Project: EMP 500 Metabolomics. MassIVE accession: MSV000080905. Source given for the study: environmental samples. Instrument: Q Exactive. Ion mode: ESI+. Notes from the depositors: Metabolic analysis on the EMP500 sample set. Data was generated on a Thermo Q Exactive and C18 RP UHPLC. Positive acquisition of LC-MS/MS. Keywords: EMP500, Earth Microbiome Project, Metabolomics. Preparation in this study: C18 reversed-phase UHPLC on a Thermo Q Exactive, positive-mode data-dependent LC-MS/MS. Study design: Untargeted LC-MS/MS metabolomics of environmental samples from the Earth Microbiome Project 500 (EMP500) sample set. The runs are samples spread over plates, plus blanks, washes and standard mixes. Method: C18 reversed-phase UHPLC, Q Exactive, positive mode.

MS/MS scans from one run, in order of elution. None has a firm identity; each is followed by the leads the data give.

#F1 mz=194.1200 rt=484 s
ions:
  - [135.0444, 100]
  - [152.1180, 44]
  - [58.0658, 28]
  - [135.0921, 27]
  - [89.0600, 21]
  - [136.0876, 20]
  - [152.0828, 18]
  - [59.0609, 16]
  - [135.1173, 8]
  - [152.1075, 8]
Low-mass fragments fit 152.1075 C9H14NO+, 135.1173 C10H15+, 89.0600 C4H9O2+, 58.0658 C3H8N+.

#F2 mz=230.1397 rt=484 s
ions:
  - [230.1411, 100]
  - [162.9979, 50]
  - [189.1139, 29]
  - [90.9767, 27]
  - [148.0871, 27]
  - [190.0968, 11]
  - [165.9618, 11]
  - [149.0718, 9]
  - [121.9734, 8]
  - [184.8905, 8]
Tentative composition C12H16N5+. This scan alone may not settle the call.

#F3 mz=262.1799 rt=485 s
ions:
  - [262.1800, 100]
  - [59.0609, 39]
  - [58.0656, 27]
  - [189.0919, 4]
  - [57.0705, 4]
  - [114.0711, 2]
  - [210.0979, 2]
Tentative composition C16H24NO2+. This scan alone may not settle the call.

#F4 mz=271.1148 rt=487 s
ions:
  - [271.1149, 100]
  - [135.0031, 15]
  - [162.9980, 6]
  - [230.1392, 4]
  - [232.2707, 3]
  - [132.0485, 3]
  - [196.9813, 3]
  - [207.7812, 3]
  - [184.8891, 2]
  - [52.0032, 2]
Likely inorganic or metal-containing ion. This scan alone may not settle the call.

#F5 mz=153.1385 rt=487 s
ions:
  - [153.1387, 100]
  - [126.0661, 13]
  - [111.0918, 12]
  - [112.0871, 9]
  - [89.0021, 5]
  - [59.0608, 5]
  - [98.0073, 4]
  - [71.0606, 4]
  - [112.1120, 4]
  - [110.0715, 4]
Tentative composition C9H17N2+.

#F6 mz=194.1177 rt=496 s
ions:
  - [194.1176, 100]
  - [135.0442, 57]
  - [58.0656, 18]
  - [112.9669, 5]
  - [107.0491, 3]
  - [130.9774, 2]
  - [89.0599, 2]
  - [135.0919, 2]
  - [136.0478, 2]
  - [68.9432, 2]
Ion C11H16NO2+, likely [M+H]+ of C11H15NO2; structure open. This scan alone may not settle the call.
Assigned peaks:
- 194.1176 = C11H16NO2+ (precursor)
- 135.0442 = C8H7O2+ (loss of C3H9N)
- 107.0491 = C7H7O+ (loss of C4H9NO)
- 58.0656 = C3H8N+

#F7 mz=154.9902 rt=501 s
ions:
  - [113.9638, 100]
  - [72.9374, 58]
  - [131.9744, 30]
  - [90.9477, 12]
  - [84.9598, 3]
Likely inorganic or metal-containing ion.

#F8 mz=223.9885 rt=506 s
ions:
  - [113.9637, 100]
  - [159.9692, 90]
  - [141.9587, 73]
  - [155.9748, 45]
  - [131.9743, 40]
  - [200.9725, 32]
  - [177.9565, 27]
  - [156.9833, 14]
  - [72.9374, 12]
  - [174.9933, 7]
Likely inorganic or metal-containing ion.
